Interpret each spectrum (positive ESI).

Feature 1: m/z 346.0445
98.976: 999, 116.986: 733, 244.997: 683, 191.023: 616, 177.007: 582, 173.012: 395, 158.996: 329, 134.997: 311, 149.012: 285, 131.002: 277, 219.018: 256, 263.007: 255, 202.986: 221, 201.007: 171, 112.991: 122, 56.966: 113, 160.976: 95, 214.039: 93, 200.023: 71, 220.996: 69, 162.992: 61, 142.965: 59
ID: Reads as metal adduct ion. (p = 0.80). Collision energy 27.5.

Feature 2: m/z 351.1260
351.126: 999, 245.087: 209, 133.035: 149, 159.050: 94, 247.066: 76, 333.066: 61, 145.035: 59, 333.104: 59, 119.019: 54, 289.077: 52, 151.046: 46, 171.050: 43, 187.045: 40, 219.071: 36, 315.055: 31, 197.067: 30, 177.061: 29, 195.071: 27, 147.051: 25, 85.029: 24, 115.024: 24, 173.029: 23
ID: Small ions: 85.029 C4H5O2+. Collision energy 27.5.

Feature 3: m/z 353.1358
189.089: 999 (C10H14NaO2+), 353.135: 904 (C19H22NaO5+ (precursor)), 167.107: 325 (C10H15O2+), 125.096: 273 (C8H13O+), 187.037: 121 (C9H8NaO3+), 147.044: 107 (C9H7O2+), 107.086: 83 (C8H11+), 91.055: 74 (C7H7+), 67.055: 68 (C5H7+), 81.070: 67 (C6H9+), 93.070: 62 (C7H9+), 109.101: 59 (C8H13+), 95.086: 52 (C7H11+), 230.115: 51, 56.966: 44, 79.055: 42 (C6H7+)
ID: Likely formula C19H22O5 ([M+Na]+, ion C19H22NaO5+). (p = 0.78). Collision energy 27.5.

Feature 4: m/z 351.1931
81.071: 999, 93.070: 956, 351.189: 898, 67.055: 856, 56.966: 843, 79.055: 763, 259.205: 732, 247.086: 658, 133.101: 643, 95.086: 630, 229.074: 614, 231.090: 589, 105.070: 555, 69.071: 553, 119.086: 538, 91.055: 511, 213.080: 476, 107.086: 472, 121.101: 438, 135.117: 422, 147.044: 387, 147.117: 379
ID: Small ions: 147.117 C11H15+, 135.117 C10H15+, 133.101 C10H13+, 121.101 C9H13+, 119.086 C9H11+, 107.086 C8H11+, 105.070 C8H9+, 95.086 C7H11+, 93.070 C7H9+, 91.055 C7H7+, 81.071 C6H9+. Collision energy 27.5.

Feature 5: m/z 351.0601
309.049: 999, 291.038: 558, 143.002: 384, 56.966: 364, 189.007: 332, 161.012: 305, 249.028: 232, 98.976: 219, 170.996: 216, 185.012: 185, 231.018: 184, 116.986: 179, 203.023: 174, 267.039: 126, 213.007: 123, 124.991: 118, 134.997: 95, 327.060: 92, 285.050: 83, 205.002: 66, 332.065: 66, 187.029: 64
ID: Reads as metal adduct ion. (p = 0.60). Collision energy 27.5.

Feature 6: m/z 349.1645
163.039: 999 (C9H7O3+), 109.102: 408 (C8H13+), 105.070: 377 (C8H9+), 81.071: 372 (C6H9+), 133.101: 359 (C10H13+), 91.055: 291 (C7H7+), 79.055: 273 (C6H7+), 67.055: 252 (C5H7+), 107.086: 245 (C8H11+), 147.044: 244 (C9H7O2+), 93.071: 200 (C7H9+), 135.044: 197 (C8H7O2+), 275.201: 182, 123.117: 174 (C9H15+), 145.101: 168 (C11H13+), 257.190: 161, 131.086: 150 (C10H11+), 181.050: 148 (C9H9O4+), 95.086: 141 (C7H11+), 151.112: 136 (C10H15O+), 119.086: 129 (C9H11+), 159.117: 120 (C12H15+)
ID: Likely formula C19H24O6 ([M+H]+, ion C19H25O6+). (p = 0.74). Collision energy 27.5.

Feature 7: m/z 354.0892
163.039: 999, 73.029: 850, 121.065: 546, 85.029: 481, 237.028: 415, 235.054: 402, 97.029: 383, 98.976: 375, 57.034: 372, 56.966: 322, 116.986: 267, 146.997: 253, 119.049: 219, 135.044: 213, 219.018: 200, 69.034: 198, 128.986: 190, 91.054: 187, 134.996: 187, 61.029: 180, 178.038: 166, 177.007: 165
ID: Small ions: 121.065 C8H9O+, 97.029 C5H5O2+, 91.054 C7H7+, 85.029 C4H5O2+. Collision energy 27.5.

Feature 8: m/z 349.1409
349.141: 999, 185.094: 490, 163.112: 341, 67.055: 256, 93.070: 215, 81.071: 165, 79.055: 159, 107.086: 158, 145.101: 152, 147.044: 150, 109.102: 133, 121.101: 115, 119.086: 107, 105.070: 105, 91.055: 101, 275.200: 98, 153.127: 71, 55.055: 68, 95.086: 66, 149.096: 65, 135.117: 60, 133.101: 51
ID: Small ions: 163.112 C11H15O+, 153.127 C10H17O+, 149.096 C10H13O+, 145.101 C11H13+, 135.117 C10H15+, 133.101 C10H13+, 121.101 C9H13+, 119.086 C9H11+, 109.102 C8H13+, 107.086 C8H11+, 105.070 C8H9+, 95.086 C7H11+, 93.070 C7H9+, 91.055 C7H7+, 81.071 C6H9+, 79.055 C6H7+. Collision energy 27.5.

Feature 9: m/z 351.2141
351.214: 999 (C18H32NaO5+ (precursor)), 81.071: 30 (C6H9+), 147.044: 27 (C9H7O2+), 107.086: 19 (C8H11+), 105.070: 17 (C8H9+), 91.055: 16 (C7H7+), 67.055: 13 (C5H7+), 69.070: 13 (C5H9+), 271.139: 13, 93.071: 12 (C7H9+), 333.195: 11, 56.966: 10, 109.102: 10 (C8H13+), 119.049: 10 (C8H7O+), 215.113: 10, 319.097: 10, 59.050: 9 (C3H7O+), 79.055: 9 (C6H7+), 133.101: 9 (C10H13+), 253.130: 9, 151.112: 8 (C10H15O+), 55.055: 7 (C4H7+)
ID: Best ion formula, uncertain: C18H32NaO5+. The call may need more than this one scan. (p = 0.55). Collision energy 27.5.

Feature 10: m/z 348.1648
151.075: 999 (C9H11O2+), 85.029: 447 (C4H5O2+), 127.039: 152 (C6H7O3+), 145.050: 149 (C6H9O4+), 169.086: 142 (C9H13O3+), 91.055: 100 (C7H7+), 69.034: 95 (C4H5O+), 119.049: 87 (C8H7O+), 97.029: 65 (C5H5O2+), 180.087: 53 (C6H14NO5+), 163.060: 50 (C6H11O5+), 55.019: 42 (C3H3O+), 123.044: 42 (C7H7O2+), 136.062: 40
ID: Likely COc1cc(CCO)ccc1OC1OC(CO)C(O)C(O)C1O or a close isomer (C15H22O8, [M+NH4]+). Likely class: Organooxygen compounds. (p = 0.75). Collision energy 27.5.
Ranked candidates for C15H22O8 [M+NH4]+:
- COc1cc(CCO)ccc1OC1OC(CO)C(O)C(O)C1O 0.11
- COc1cc(CCOC2OC(CO)C(O)C(O)C2O)ccc1O 0.08
- COc1ccc(CCO)cc1OC1OC(CO)C(O)C(O)C1O (in silico) 0.03
- other 0.78

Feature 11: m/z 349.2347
179.143: 999 (C12H19O+), 349.234: 708 (C19H34NaO4+ (precursor)), 123.081: 648 (C8H11O+), 109.065: 224 (C7H9O+), 293.210: 106 (C18H29O3+ (loss of CH5NaO)), 69.071: 104 (C5H9+), 81.070: 104 (C6H9+), 95.086: 95 (C7H11+), 67.055: 69 (C5H7+), 69.989: 65, 107.086: 62 (C8H11+), 331.263: 61, 135.081: 58 (C9H11O+), 195.100: 58 (C9H16NaO3+), 93.071: 56 (C7H9+), 79.055: 51 (C6H7+), 55.055: 47 (C4H7+), 119.085: 47 (C9H11+), 57.071: 42 (C4H9+), 109.101: 41 (C8H13+)
ID: Best ion formula, uncertain: C19H34NaO4+. (p = 0.52). Collision energy 27.5.

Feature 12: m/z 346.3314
346.331: 999 (C20H44NO3+ (precursor)), 284.295: 399 (C18H38NO+ (loss of C2H6O2)), 88.076: 196 (C4H10NO+), 70.066: 152 (C4H8N+), 102.092: 119 (C5H12NO+), 57.071: 61 (C4H9+), 328.321: 28 (C20H42NO2+ (loss of H2O)), 71.086: 25 (C5H11+), 285.298: 22, 58.066: 17 (C3H8N+), 147.045: 16
ID: [M+H]+ of C20H43NO3; a weak lead is 2-[2-(2-hydroxyethoxy)ethyl-tetradecylamino]ethanol, CCCCCCCCCCCCCCN(CCO)CCOCCO or something close to it. (p = 0.54). Collision energy 27.5.
Ranked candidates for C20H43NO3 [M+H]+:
- 2-[2-(2-hydroxyethoxy)ethyl-tetradecylamino]ethanol, CCCCCCCCCCCCCCN(CCO)CCOCCO 0.54
- other 0.46

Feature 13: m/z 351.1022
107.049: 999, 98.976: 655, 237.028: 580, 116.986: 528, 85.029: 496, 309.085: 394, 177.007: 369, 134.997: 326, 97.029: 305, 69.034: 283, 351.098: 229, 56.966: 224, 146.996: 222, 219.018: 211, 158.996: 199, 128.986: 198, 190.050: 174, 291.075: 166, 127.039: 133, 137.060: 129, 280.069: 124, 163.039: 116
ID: Small ions: 127.039 C6H7O3+, 107.049 C7H7O+, 97.029 C5H5O2+, 85.029 C4H5O2+. Collision energy 27.5.

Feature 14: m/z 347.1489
167.107: 999 (C10H15O2+), 125.096: 995 (C8H13O+), 163.039: 637 (C9H7O3+), 139.112: 584 (C9H15O+), 107.086: 281 (C8H11+), 121.101: 167 (C9H13+), 97.065: 129 (C6H9O+), 149.096: 128 (C10H13O+), 109.065: 112 (C7H9O+), 135.044: 111 (C8H7O2+), 83.050: 102 (C5H7O+), 123.081: 78 (C8H11O+), 145.028: 69 (C9H5O2+), 93.070: 66 (C7H9+), 81.071: 61 (C6H9+), 69.034: 60 (C4H5O+), 95.086: 49 (C7H11+), 147.044: 43 (C9H7O2+), 79.055: 41 (C6H7+)
ID: Likely formula C19H22O6 ([M+H]+, ion C19H23O6+). (p = 0.83). Collision energy 27.5.

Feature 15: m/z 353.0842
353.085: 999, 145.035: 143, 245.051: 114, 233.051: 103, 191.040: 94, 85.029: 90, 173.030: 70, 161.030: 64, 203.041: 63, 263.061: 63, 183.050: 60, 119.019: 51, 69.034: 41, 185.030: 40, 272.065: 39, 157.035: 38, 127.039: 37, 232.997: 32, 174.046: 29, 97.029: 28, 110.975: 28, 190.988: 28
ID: Small ions: 127.039 C6H7O3+, 97.029 C5H5O2+, 85.029 C4H5O2+. Collision energy 27.5.

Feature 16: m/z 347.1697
167.107: 999 (C10H15O2+), 107.086: 725 (C8H11+), 85.029: 693 (C4H5O2+), 81.071: 342 (C6H9+), 123.117: 325 (C9H15+), 123.044: 290 (C7H7O2+), 121.101: 287 (C9H13+), 69.034: 254 (C4H5O+), 185.117: 212 (C10H17O3+), 109.065: 207 (C7H9O+), 125.096: 203 (C8H13O+), 145.049: 198 (C6H9O4+), 139.112: 196 (C9H15O+), 149.096: 196 (C10H13O+), 139.039: 195 (C7H7O3+), 97.029: 192 (C5H5O2+), 93.070: 189 (C7H9+), 127.039: 176 (C6H7O3+), 154.049: 172, 169.122: 146 (C10H17O2+), 91.055: 138 (C7H7+), 79.055: 136 (C6H7+)
ID: Likely formula C16H26O8 ([M+H]+, ion C16H27O8+). (p = 0.89). Collision energy 27.5.

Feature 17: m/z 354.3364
354.336: 999 (C22H44NO2+ (precursor)), 69.071: 291 (C5H9+), 95.086: 244 (C7H11+), 58.066: 231 (C3H8N+), 81.071: 208 (C6H9+), 83.086: 184 (C6H11+), 57.071: 180 (C4H9+), 55.055: 129 (C4H7+), 97.102: 124 (C7H13+), 70.066: 121 (C4H8N+), 336.327: 118 (C22H42NO+ (loss of H2O)), 71.086: 106 (C5H11+), 84.081: 90 (C5H10N+), 109.101: 85 (C8H13+), 67.055: 79 (C5H7+), 60.045: 76 (C2H6NO+), 85.102: 74 (C6H13+), 306.315: 68, 308.331: 64 (C21H42N+ (loss of CH2O2)), 111.117: 62 (C8H15+), 86.060: 61 (C4H8NO+), 326.342: 49 (C21H44NO+ (loss of CO))
ID: Likely formula C22H43NO2 ([M+H]+, ion C22H44NO2+). (p = 0.75). Collision energy 27.5.

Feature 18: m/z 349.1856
169.122: 999 (C10H17O2+), 81.071: 659 (C6H9+), 123.117: 408 (C9H15+), 85.029: 391 (C4H5O2+), 187.133: 384 (C10H19O3+), 109.102: 378 (C8H13+), 153.127: 276 (C10H17O+), 157.122: 210 (C9H17O2+), 151.112: 193 (C10H15O+), 139.112: 187 (C9H15O+), 71.050: 180 (C4H7O+), 69.071: 171 (C5H9+), 97.029: 126 (C5H5O2+), 107.086: 109 (C8H11+), 69.034: 108 (C4H5O+), 127.039: 99 (C6H7O3+), 135.117: 96 (C10H15+), 79.055: 86 (C6H7+), 145.049: 80 (C6H9O4+), 99.081: 79 (C6H11O+), 111.117: 78 (C8H15+), 67.055: 64 (C5H7+)
ID: Likely formula C16H28O8 ([M+H]+, ion C16H29O8+). (p = 0.75). Collision energy 27.5.

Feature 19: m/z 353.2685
261.221: 999 (C18H29O+ (loss of C3H8O3)), 81.071: 819 (C6H9+), 67.055: 739 (C5H7+), 95.086: 602 (C7H11+), 93.070: 500 (C7H9+), 79.055: 393 (C6H7+), 107.086: 345 (C8H11+), 109.102: 322 (C8H13+), 353.269: 321 (C21H37O4+ (precursor)), 121.101: 295 (C9H13+), 243.211: 264 (C18H27+), 135.117: 256 (C10H15+), 149.132: 215 (C11H17+), 131.086: 195 (C10H11+), 91.055: 177 (C7H7+), 173.133: 160 (C13H17+), 123.117: 156 (C9H15+), 105.070: 154 (C8H9+), 159.117: 139 (C12H15+), 55.055: 134 (C4H7+), 147.117: 128 (C11H15+), 145.102: 122 (C11H13+)
ID: Tentatively the lipid MG 18:3 (C21H36O4, [M+H]+). (p = 0.57). Collision energy 27.5.

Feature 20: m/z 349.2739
349.273: 999 (C22H37O3+ (precursor)), 179.143: 579 (C12H19O+), 123.081: 362 (C8H11O+), 109.065: 118 (C7H9O+), 293.211: 65 (C18H29O3+ (loss of C4H8)), 81.071: 60 (C6H9+), 95.086: 56 (C7H11+), 69.071: 54 (C5H9+), 67.055: 34 (C5H7+), 93.071: 34 (C7H9+), 55.055: 32 (C4H7+), 107.086: 31 (C8H11+), 135.081: 31 (C9H11O+), 57.071: 27 (C4H9+), 105.070: 26 (C8H9+), 109.101: 24 (C8H13+)
ID: [M+H]+ of C22H36O3; a weak lead is 12,15-Epoxy-13,14-dimethyleicosa-10,12,14-trienoic acid, CCCCCc1oc(C=CCCCCCCCCC(=O)O)c(C)c1C or something close to it. Likely class: Fatty Acyls. (p = 0.55). Collision energy 27.5.
Ranked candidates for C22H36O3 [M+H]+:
- 12,15-Epoxy-13,14-dimethyleicosa-10,12,14-trienoic acid, CCCCCc1oc(C=CCCCCCCCCC(=O)O)c(C)c1C 0.55
- other 0.45

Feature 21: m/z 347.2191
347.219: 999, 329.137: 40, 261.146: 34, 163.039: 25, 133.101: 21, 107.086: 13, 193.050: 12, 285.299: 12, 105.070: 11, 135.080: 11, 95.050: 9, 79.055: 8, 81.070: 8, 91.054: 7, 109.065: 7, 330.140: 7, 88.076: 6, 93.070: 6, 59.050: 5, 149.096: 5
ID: Small ions: 149.096 C10H13O+, 135.080 C9H11O+, 133.101 C10H13+, 109.065 C7H9O+, 107.086 C8H11+, 105.070 C8H9+, 95.050 C6H7O+, 93.070 C7H9+, 91.054 C7H7+, 88.076 C4H10NO+, 81.070 C6H9+, 79.055 C6H7+, 59.050 C3H7O+. Collision energy 27.5.

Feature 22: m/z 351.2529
259.206: 999 (C18H27O+ (loss of C3H8O3)), 351.253: 957 (C21H35O4+ (precursor)), 81.071: 901 (C6H9+), 93.070: 824 (C7H9+), 79.055: 669 (C6H7+), 123.117: 641 (C9H15+), 105.070: 576 (C8H9+), 91.055: 556 (C7H7+), 133.101: 545 (C10H13+), 107.086: 527 (C8H11+), 119.086: 512 (C9H11+), 147.117: 497 (C11H15+), 67.055: 482 (C5H7+), 121.101: 464 (C9H13+), 95.086: 437 (C7H11+), 135.117: 436 (C10H15+), 161.133: 414 (C12H17+), 241.195: 410 (C18H25+), 147.044: 267 (C9H7O2+), 149.132: 261 (C11H17+), 145.101: 223 (C11H13+), 109.101: 210 (C8H13+)
ID: Likely formula C21H34O4 ([M+H]+, ion C21H35O4+). (p = 0.92). Collision energy 27.5.

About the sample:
Species named by the depositors: Michelia maudiae
Mass spectrometer: Q Exactive
Study: Reference metabolome of Michelia maudiae, several tissues, redundant spectra removed
